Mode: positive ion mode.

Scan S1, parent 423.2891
pk 93.0689 2
pk 98.9831 15
pk 109.1020 2
pk 125.1320 2
pk 127.0154 8 [C2H8O4P+]
pk 155.0105 39 [C3H8O5P+]
pk 183.0422 100 [C5H12O5P+]
pk 184.0451 7
pk 221.2256 5 [C16H29+]
pk 223.2402 2
pk 297.2785 8 [C19H37O2+]
pk 299.2912 3
pk 421.2932 4
pk 423.2889 30 [C21H44O6P+ precursor]
Result: Best ion formula, uncertain: C21H44O6P+. This scan alone may not settle the call. Elutes at 9.7 min.
Candidates for C21H43O6P [M+H]+, with the chance of each: CCCCCCCCCCCCCCCC1OCC(COP(=O)(OC)OC)O1, p=0.13 | 2,3-dihydroxypropyl [(Z)-octadec-9-enyl] hydrogen phosphate, CCCCCCCCC=CCCCCCCCCOP(=O)(O)OCC(O)CO, p=0.03 | other, p=0.84

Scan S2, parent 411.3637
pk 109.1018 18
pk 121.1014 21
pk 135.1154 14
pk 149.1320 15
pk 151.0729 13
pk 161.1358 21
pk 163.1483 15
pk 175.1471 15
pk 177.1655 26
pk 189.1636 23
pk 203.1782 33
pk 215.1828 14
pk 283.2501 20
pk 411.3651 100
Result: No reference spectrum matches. No confident formula. By mass alone: 163.1483 C12H19+, 149.1320 C11H17+, 121.1014 C9H13+, 109.1018 C8H13+. Elutes at 9.7 min.

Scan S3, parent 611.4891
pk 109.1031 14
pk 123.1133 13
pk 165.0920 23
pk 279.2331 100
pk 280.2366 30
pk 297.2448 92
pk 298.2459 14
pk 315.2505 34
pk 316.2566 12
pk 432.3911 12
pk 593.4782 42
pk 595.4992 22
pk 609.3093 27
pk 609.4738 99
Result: Best ion formula, uncertain: C36H67O7+. This scan alone may not settle the call. Elutes at 9.4 min.

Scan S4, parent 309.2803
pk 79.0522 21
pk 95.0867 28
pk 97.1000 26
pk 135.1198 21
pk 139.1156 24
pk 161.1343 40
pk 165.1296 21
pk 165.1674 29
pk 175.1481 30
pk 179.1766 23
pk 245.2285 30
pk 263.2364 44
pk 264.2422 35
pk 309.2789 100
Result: Likely the lipid FA 18:2 ethyl ester (C20H36O2, [M+H]+). Much of the strong signal is not assigned to this ion. Elutes at 9.8 min.

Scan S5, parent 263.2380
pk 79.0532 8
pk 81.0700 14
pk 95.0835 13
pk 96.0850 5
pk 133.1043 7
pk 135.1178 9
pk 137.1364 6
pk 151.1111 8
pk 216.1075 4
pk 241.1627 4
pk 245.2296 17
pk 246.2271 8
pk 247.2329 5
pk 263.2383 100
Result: Composition C18H31O+; not identified further. Elutes at 9.7 min.

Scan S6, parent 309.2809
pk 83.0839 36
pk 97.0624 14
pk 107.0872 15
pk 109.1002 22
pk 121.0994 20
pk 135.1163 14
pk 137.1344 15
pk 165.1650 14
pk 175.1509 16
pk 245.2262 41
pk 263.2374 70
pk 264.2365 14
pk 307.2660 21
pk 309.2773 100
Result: Likely the lipid FA 18:2 ethyl ester (C20H36O2, [M+H]+). Elutes at 9.7 min.

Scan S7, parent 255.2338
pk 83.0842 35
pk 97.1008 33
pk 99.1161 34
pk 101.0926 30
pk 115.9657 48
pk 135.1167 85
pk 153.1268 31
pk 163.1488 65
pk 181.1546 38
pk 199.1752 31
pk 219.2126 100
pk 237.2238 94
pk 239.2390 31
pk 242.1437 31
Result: Composition C16H31O2+; not identified further. This scan alone may not settle the call. Much of the strong signal is not assigned to this ion. Elutes at 9.6 min.

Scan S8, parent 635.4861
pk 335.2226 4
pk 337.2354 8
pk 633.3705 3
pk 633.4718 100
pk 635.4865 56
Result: Best ion formula, uncertain: C36H68NaO7+. This scan alone may not settle the call. Elutes at 9.6 min.

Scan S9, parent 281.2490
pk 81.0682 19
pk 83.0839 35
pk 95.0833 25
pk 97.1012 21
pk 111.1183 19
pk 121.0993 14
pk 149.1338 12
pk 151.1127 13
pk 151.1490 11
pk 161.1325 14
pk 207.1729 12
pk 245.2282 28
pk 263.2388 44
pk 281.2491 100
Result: Composition C18H33O2+; not identified further. This scan alone may not settle the call. Elutes at 9.6 min.

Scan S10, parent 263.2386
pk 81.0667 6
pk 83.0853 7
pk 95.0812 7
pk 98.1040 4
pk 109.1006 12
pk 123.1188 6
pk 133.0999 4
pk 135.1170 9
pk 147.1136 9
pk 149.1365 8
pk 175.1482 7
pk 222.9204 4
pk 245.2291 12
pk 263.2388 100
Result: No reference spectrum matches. No confident formula. By mass alone: 135.1170 C10H15+, 83.0853 C6H11+. Elutes at 9.6 min.

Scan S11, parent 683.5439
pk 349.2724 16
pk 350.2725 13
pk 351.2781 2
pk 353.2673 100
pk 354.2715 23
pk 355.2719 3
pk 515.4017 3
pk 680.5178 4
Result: Best ion formula, uncertain: C38H76NaO8+. Elutes at 9.6 min.

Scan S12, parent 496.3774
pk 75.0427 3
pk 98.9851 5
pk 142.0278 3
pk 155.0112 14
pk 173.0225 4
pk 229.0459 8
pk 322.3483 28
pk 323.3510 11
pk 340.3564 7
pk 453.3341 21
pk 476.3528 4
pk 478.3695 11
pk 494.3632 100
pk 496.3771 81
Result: Composition C25H55NO6P+; not identified further. Elutes at 9.6 min.

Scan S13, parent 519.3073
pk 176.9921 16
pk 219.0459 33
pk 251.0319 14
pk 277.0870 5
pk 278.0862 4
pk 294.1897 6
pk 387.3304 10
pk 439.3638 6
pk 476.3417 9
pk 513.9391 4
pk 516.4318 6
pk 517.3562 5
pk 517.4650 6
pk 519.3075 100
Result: Best ion formula, uncertain: C24H49NaO8P+. This scan alone may not settle the call. Elutes at 9.5 min.

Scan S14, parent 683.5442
pk 349.2719 17 [C20H38NaO3+]
pk 350.2758 15
pk 353.2680 100
pk 354.2722 20
pk 355.2741 3
Result: Best ion formula, uncertain: C38H76NaO8+. Elutes at 9.7 min.

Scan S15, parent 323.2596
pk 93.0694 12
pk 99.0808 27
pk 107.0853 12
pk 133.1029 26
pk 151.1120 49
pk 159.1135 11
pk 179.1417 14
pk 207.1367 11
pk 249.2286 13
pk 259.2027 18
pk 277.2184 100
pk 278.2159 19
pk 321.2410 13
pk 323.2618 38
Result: C20H35O3+; most likely C20H34O3 as [M+H]+. No structure assigned. Elutes at 9.8 min.

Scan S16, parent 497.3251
pk 97.0998 6
pk 98.9822 14
pk 155.0096 97 [C3H8O5P+]
pk 173.0216 49 [C3H10O6P+]
pk 229.0481 89 [C6H14O7P+]
pk 230.0536 6
pk 423.2913 26
pk 453.3376 21
pk 478.3678 8
pk 494.3598 8
pk 494.4189 7
pk 495.3138 10
pk 495.3474 8
pk 497.3250 100 [C24H50O8P+ precursor]
Result: Tentatively the lipid LPG O-18:1 (C24H49O8P, [M+H]+). This scan alone may not settle the call. Elutes at 9.5 min.

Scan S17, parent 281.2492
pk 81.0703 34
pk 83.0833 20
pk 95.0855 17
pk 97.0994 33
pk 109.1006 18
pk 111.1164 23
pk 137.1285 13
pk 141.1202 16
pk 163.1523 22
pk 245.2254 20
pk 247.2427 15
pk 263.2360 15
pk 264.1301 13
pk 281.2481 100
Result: Composition C18H33O2+; not identified further. Elutes at 9.6 min.

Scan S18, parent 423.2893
pk 83.0825 3
pk 97.0976 3
pk 98.9828 17
pk 111.1137 3
pk 125.1336 4
pk 127.0149 10 [C2H8O4P+]
pk 155.0111 51 [C3H8O5P+]
pk 156.0154 4
pk 183.0420 100 [C5H12O5P+]
pk 184.0450 5
pk 297.2824 6
pk 299.2930 4
pk 421.2917 3
pk 423.2894 25 [C21H44O6P+ precursor]
Result: Best ion formula, uncertain: C21H44O6P+. This scan alone may not settle the call. Elutes at 9.6 min.

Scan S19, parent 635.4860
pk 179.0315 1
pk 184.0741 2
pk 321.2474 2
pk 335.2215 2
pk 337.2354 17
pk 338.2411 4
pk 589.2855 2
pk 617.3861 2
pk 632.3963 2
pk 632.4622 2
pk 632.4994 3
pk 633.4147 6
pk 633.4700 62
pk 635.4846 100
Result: Best ion formula, uncertain: C36H68NaO7+. This scan alone may not settle the call. Elutes at 9.5 min.

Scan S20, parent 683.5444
pk 349.2727 18
pk 350.2735 15
pk 350.7568 2
pk 351.2785 4
pk 353.2669 100 [C19H38NaO4+]
pk 354.2717 17
pk 355.2720 4
pk 680.5212 3
Result: Best ion formula, uncertain: C38H76NaO8+. Elutes at 9.6 min.

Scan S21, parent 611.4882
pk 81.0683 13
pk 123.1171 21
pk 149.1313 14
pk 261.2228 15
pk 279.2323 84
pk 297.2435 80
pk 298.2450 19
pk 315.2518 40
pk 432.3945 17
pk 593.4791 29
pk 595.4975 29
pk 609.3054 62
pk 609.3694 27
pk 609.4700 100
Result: Best ion formula, uncertain: C36H67O7+. This scan alone may not settle the call. Elutes at 9.5 min.

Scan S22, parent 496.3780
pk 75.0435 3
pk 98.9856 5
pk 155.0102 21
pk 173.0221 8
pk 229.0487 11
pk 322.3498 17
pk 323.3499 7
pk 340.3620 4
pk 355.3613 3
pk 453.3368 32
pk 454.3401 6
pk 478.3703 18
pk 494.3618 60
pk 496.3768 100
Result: Best ion formula, uncertain: C25H55NO6P+. This scan alone may not settle the call. Elutes at 9.6 min.

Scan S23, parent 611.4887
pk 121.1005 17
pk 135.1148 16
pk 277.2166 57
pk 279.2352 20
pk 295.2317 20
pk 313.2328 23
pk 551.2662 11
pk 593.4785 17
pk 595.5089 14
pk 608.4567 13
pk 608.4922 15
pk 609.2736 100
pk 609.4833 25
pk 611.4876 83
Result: Best ion formula, uncertain: C36H67O7+. This scan alone may not settle the call. Much of the strong signal is not assigned to this ion. Elutes at 9.6 min.

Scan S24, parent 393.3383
pk 123.0441 100 [C7H7O2+]
pk 124.0510 5
pk 151.0743 5
pk 193.1185 4
pk 195.1375 3
pk 220.0446 3
pk 243.1138 4
pk 249.1855 4
pk 347.2545 6
pk 373.3155 5
pk 375.3250 62 [C25H43O2+ loss of H2O]
pk 376.3233 14
pk 391.2823 8
pk 393.3348 69 [C25H45O3+ precursor]
Result: C25H45O3+; most likely C25H44O3 as [M+H]+. No structure assigned. This scan alone may not settle the call. Elutes at 9.7 min.

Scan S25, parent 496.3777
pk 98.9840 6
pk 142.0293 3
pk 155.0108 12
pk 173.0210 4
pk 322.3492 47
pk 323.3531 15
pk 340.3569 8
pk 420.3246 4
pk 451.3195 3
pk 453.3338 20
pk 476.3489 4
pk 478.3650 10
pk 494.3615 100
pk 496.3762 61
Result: Composition C25H55NO6P+; not identified further. Elutes at 9.6 min.

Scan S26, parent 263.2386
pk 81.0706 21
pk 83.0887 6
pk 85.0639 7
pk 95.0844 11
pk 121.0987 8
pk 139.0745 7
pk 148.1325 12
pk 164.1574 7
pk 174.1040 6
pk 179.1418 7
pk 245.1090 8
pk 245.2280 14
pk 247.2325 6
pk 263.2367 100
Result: Composition C18H31O+; not identified further. This scan alone may not settle the call. Elutes at 9.7 min.

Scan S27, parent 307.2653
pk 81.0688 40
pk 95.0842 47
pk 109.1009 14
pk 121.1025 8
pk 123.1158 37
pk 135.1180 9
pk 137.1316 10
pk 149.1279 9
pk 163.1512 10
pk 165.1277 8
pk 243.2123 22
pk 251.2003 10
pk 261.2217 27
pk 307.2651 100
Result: Composition C20H35O2+; not identified further. This scan alone may not settle the call. Elutes at 9.5 min.

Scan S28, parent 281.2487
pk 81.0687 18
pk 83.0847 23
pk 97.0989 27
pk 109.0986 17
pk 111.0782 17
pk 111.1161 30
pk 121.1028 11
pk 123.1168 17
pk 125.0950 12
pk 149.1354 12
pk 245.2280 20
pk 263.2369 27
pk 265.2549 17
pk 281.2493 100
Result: Composition C18H33O2+; not identified further. Elutes at 9.6 min.

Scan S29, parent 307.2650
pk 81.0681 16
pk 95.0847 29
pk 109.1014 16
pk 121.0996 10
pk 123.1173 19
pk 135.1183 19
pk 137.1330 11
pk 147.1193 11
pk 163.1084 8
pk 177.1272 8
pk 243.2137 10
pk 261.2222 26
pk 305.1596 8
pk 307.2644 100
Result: Composition C20H35O2+; not identified further. This scan alone may not settle the call. Elutes at 9.5 min.

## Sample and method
Organism: Mus musculus
Instrument: maXis
Preparation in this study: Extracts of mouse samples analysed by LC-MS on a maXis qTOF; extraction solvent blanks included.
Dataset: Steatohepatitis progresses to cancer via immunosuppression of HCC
Tags: HCC, NAFLD, NASH
MassIVE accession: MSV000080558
